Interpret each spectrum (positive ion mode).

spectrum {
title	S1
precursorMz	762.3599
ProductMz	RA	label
75.043	12	C3H7O2+
86.102	10
126.055	16	C6H8NO2+
138.056	100	C7H8NO2+
139.046	11
168.067	38	C8H10NO3+
199.182	10
204.090	57
227.177	22	C12H23N2O2+
274.095	11
366.141	12
367.146	13
401.161	11
490.318	10
593.056	12
646.248	13
649.273	18	C23H45N4O17+ (loss of C6H11NO)
649.761	13
681.332	13	C26H53N2O18+ (loss of C3H3N3)
681.850	16
714.654	11
762.365	57	precursor
}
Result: Best ion formula, uncertain: C29H56N5O18+. This scan alone may not settle the call. RT = 2.6 min.
Structure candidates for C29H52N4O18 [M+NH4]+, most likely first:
  CC(=O)NC1C(O)OC(CO)C(OC2CC(CO)C(OC3OC(CO)C(OC4OC(CO)C(O)C(O)C4N)C(O)C3NC(C)=O)C(O)C2N)C1O: 0.11
  none of these: 0.89

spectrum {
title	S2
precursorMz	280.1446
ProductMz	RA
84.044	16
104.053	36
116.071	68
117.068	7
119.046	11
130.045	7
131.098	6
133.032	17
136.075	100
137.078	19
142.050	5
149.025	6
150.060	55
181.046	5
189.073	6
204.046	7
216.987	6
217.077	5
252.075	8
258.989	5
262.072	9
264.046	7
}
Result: Best ion formula, uncertain: C17H18N3O+. RT = 0.8 min

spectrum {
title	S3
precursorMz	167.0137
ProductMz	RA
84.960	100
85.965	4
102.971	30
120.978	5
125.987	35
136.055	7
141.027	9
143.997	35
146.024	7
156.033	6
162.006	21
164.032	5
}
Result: Reads as inorganic or metal-containing ion. RT = 1.4 min

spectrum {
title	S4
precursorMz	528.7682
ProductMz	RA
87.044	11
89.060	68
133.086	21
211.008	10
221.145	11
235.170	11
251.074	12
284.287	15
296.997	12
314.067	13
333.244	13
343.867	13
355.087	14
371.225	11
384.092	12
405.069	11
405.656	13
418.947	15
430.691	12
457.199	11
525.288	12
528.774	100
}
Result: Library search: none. Formula: undetermined. Fragments with one fitting formula: 89.060 C4H9O2+, 87.044 C4H7O2+. Possible markers: 89.060 (polyethylene glycol unit). RT = 3.5 min

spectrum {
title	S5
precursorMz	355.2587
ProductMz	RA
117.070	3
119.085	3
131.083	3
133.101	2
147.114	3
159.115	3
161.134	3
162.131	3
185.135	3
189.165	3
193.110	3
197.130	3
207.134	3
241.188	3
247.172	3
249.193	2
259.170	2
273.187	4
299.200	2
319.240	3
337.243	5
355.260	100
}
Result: Best ion formula, uncertain: C22H36NaO2+. This scan alone may not settle the call. RT = 4.0 min

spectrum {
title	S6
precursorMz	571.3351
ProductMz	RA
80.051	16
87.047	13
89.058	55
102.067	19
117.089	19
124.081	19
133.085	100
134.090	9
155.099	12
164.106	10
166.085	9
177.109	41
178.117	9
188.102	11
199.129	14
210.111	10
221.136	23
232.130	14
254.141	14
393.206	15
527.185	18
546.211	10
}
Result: Best ion formula, uncertain: C30H48N2NaO7+. This ion alone may not settle the call. RT = 4.0 min

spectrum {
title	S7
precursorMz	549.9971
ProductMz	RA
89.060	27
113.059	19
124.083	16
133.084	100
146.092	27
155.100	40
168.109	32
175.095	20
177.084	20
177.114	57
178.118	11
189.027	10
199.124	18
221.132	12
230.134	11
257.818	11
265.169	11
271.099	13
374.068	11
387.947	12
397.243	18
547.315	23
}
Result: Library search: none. Formula: undetermined. Precursor loses C6H10O5 to 387.947. Fragments with one fitting formula: 89.060 C4H9O2+. Possible markers: 89.060 (polyethylene glycol unit). RT = 3.8 min

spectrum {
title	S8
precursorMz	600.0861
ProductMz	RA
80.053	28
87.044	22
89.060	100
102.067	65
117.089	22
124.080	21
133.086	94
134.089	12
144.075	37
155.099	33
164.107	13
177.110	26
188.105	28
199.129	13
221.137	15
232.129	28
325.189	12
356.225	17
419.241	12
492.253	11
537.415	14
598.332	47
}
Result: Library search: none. Formula: undetermined. Fragments with one fitting formula: 89.060 C4H9O2+, 87.044 C4H7O2+. Possible markers: 89.060 (polyethylene glycol unit). RT = 4.0 min

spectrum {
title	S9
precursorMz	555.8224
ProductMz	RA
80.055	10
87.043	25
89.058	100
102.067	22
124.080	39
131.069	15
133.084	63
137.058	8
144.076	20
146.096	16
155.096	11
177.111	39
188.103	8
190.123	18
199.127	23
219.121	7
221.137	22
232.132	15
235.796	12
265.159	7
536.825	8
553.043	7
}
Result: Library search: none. Formula: undetermined. Fragments with one fitting formula: 146.096 C10H12N+, 144.076 C5H10N3O2+. RT = 4.0 min

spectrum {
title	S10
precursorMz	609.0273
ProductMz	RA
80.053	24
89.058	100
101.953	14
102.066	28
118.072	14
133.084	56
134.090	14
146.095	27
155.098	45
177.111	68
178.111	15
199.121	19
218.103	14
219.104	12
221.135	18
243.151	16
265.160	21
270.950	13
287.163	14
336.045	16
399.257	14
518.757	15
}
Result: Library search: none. Formula: undetermined. Fragments with one fitting formula: 102.066 C3H8N3O+. RT = 3.8 min

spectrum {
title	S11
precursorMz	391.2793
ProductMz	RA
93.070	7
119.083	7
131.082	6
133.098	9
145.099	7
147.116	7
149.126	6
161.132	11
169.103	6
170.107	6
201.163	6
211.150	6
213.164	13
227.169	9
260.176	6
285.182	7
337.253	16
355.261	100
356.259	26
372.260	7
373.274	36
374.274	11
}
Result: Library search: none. Formula: undetermined. Fragments with one fitting formula: 161.132 C12H17+, 93.070 C7H9+. RT = 4.0 min

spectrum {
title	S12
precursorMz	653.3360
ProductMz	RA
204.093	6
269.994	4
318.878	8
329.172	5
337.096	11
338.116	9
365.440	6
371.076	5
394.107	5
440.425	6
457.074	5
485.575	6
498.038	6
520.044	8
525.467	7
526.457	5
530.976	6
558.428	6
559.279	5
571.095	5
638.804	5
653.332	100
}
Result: Best ion formula, uncertain: C28H54NaO15+. This ion alone may not settle the call. RT = 2.8 min

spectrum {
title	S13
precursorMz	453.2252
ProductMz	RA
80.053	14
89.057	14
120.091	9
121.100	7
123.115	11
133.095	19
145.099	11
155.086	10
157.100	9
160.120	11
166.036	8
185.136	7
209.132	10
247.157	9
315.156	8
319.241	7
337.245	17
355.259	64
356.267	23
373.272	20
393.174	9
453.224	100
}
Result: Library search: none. Formula: undetermined. Fragments with one fitting formula: 155.086 C12H11+. RT = 4.0 min

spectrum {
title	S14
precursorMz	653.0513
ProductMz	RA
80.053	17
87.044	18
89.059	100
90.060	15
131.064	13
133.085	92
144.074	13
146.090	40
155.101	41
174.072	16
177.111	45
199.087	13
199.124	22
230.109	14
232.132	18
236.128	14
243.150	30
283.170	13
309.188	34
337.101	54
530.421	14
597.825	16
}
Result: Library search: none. Formula: undetermined. Fragments with one fitting formula: 89.059 C4H9O2+, 87.044 C4H7O2+. Possible markers: 89.059 (polyethylene glycol unit). RT = 3.9 min

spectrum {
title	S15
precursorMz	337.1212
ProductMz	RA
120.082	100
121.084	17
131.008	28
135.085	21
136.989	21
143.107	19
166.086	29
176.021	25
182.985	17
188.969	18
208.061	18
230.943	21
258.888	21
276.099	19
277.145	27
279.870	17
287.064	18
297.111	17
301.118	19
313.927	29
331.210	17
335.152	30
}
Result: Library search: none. Formula: undetermined. Fragments with one fitting formula: 143.107 C8H15O2+, 120.082 C8H10N+. Possible markers: 120.082 (phenylalanine immonium). RT = 2.8 min

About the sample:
Sample origin: Homo sapiens
Acquired on: impact
Preparation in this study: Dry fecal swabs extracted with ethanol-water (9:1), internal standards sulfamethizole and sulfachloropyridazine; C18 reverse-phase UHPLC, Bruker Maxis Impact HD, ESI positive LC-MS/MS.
Material: feces
Extract: ethanol-water (9:1)
Method: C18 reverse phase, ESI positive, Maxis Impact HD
Time: day 2
Clinical group: healthy
Dataset: Malawi Legume Study
Tags: Stool, metabolomics
